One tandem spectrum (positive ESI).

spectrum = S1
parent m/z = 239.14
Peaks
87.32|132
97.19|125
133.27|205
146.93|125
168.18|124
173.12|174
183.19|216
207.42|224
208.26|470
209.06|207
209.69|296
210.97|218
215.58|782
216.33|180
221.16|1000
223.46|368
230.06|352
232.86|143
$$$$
Tentative composition C12H19N2O3+. This spectrum alone may not be enough to confirm it. Retention time: 14.3 min. CE 35.

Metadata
Species named by the depositors: Spinacia oleracea
Instrument: LTQ-FT (Thermo Fisher Scientific)
Sample: cultivar: Kanaji; organism: Spinacia oleracea; tissue: leaf
Data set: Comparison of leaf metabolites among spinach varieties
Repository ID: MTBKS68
